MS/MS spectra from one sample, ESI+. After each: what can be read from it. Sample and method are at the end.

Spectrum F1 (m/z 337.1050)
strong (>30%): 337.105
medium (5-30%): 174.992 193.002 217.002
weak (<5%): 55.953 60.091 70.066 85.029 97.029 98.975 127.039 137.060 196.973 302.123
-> By mass alone: 85.029 C4H5O2+, 70.066 C4H8N+. Retention time: 0.4 min.

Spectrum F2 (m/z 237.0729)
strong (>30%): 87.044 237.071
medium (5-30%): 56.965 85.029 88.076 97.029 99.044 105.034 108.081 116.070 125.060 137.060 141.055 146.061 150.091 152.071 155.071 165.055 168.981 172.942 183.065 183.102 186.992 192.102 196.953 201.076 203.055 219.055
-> By mass alone: 155.071 C8H11O3+, 116.070 C5H10NO2+, 88.076 C4H10NO+, 87.044 C4H7O2+, 85.029 C4H5O2+. Retention time: 0.4 min.

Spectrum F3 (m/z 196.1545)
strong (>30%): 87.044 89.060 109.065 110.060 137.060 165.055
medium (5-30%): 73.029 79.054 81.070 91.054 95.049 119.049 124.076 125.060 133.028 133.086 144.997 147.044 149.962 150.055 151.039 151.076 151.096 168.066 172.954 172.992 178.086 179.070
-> Composition C8H22NO4+; not identified further. A better scan would help confirm this. Some main peaks are unassigned, so the spectrum may be mixed. Retention time: 0.4 min.

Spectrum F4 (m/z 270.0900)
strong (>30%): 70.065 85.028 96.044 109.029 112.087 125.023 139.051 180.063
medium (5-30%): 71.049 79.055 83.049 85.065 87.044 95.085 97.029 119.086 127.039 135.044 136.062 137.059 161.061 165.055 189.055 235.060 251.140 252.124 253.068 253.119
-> By mass alone: 119.086 C9H11+, 95.085 C7H11+, 87.044 C4H7O2+, 85.028 C4H5O2+, 79.055 C6H7+, 70.065 C4H8N+. Commonly read as 70.065 (proline immonium), though other structures fit. Formula candidates: C11H16N3O3S+ (82% of fragment height). Retention time: 0.4 min.

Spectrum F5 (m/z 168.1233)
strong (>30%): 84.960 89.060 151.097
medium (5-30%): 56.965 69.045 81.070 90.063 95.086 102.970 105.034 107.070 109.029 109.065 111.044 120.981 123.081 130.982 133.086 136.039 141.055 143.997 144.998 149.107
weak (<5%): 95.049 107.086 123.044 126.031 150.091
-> Tentatively Triethylene glycol, OCCOCCOCCO (C6H14O4, [M+NH4]+). Some main peaks are unassigned, so the spectrum may be mixed. Retention time: 0.4 min.

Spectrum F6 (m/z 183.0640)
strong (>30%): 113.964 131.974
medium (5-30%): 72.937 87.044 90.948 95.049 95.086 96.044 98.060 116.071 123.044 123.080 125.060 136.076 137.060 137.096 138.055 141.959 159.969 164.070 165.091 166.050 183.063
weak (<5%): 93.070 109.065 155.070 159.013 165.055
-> Ion C9H11O4+, likely [M+H]+ of C9H10O4; structure open. Some main peaks are unassigned, so the spectrum may be mixed. Retention time: 0.4 min.

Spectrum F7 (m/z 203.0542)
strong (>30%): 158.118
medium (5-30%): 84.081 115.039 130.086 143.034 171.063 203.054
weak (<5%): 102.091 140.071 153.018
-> Mass differences fit C2H4O2 to 143.034. By mass alone: 115.039 C5H7O3+. Retention time: 0.5 min.

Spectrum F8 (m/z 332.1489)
strong (>30%): 149.060 [C9H9O2+ loss of C9H13NO3]
medium (5-30%): 105.034 [C7H5O+] 150.063
weak (<5%): 171.063
-> Tentatively Diethylene glycol dibenzoate, O=C(OCCOCCOC(=O)c1ccccc1)c1ccccc1 (C18H18O5, [M+NH4]+). Class: Benzene and substituted derivatives. Retention time: 0.5 min.
Chance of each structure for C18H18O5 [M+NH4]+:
- Diethylene glycol dibenzoate, O=C(OCCOCCOC(=O)c1ccccc1)c1ccccc1 (0.69)
- not listed (0.31)

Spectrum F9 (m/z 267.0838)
strong (>30%): 267.083 [C11H16NaO6+ precursor]
medium (5-30%): 73.029 [C3H5O2+ loss of C8H11NaO4] 85.028 [C4H5O2+ loss of C7H11NaO4] 87.044 [C4H7O2+ loss of C7H9NaO4] 89.060 [C4H9O2+ loss of C7H7NaO4] 97.028 [C5H5O2+ loss of C6H11NaO4] 113.964 136.062 147.043 [C9H7O2+ loss of C2H9NaO4] 177.055 [C10H9O3+ loss of CH7NaO3] 193.084 [C9H14NaO3+ loss of C2H2O3] 205.047 [C9H10NaO4+ loss of C2H6O2] 207.065 [C11H11O4+ loss of H5NaO2] 235.057 [C10H12NaO5+ loss of CH4O]
weak (<5%): 69.034 [C4H5O+ loss of C7H11NaO5] 95.085 [C7H11+ loss of C4H5NaO6] 97.065 [C6H9O+ loss of C5H7NaO5] 98.984 99.044 [C5H7O2+ loss of C6H9NaO4] 137.059 [C8H9O2+ loss of C3H7NaO4] 153.054 [C8H9O3+ loss of C3H7NaO3] 161.060 [C10H9O2+ loss of CH7NaO4] 165.090 [C10H13O2+ loss of CH3NaO4] 173.011 178.058 192.041 221.081 250.069
-> Tentative composition C11H16NaO6+. A better scan would help confirm this. Retention time: 0.5 min.

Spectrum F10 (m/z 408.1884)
strong (>30%): 167.070 [C9H11O3+]
medium (5-30%): 168.074 193.086 [C11H13O3+] 211.097 [C11H15O4+ loss of C6H15NO6]
weak (<5%): 211.062
-> Tentatively COc1cc(CC(O)CO)cc(OC)c1OC1OC(CO)C(O)C(O)C1O or a related isomer (C17H26O10, [M+NH4]+). Retention time: 0.5 min.
Chance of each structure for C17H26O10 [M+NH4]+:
- COc1cc(CC(O)CO)cc(OC)c1OC1OC(CO)C(O)C(O)C1O (0.53)
- Todatriol glucoside, COc1cc(CC(O)COC2OC(CO)C(O)C(O)C2O)cc(O)c1OC (0.10)
- COc1cc(CC(O)COC2OC(CO)C(O)C(O)C2O)cc(OC)c1O (0.06)
- not listed (0.31)

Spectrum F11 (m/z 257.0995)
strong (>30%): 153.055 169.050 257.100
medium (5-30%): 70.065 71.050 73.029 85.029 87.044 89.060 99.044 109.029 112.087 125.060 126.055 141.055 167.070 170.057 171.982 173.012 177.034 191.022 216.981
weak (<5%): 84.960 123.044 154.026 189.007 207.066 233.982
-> By mass alone: 89.060 C4H9O2+, 87.044 C4H7O2+, 85.029 C4H5O2+, 73.029 C3H5O2+, 71.050 C4H7O+, 70.065 C4H8N+. Commonly read as 89.060 (polyethylene glycol unit), 70.065 (proline immonium), though other structures fit. Retention time: 0.5 min.

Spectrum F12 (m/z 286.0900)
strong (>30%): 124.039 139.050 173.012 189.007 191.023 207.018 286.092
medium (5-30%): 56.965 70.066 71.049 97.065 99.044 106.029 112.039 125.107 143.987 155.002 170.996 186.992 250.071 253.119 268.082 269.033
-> Tentative composition C12H16NO7+. A better scan would help confirm this. Retention time: 0.5 min.

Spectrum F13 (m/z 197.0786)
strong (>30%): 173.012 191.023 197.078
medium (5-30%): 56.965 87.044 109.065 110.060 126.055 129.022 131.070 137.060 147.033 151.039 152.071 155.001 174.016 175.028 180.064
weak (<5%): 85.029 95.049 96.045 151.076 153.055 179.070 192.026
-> Tentative composition C8H14NaO4+. A better scan would help confirm this. Some main peaks are unassigned, so the spectrum may be mixed. Retention time: 0.5 min.

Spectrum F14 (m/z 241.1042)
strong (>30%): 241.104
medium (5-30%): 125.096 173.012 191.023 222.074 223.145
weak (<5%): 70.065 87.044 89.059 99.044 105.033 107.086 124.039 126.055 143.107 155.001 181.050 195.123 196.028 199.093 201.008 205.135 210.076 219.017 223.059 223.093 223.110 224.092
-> Tentative composition C10H18NaO5+. Another ion of the same compound would help confirm this. Retention time: 0.5 min.

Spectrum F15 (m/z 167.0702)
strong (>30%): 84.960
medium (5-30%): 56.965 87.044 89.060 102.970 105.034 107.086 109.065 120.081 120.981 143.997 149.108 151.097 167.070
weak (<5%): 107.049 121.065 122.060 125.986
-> By mass alone: 107.086 C8H11+, 89.060 C4H9O2+, 87.044 C4H7O2+. Retention time: 0.5 min.

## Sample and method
Organism: Homo sapiens
MS platform: Q Exactive
Study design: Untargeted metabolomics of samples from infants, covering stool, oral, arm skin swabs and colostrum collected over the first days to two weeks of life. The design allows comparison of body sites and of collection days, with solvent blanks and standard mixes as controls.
Run details: method: C18 reverse phase, positive ESI, Q Exactive; extract: ethanol-water (9:1); time: day 2
Repository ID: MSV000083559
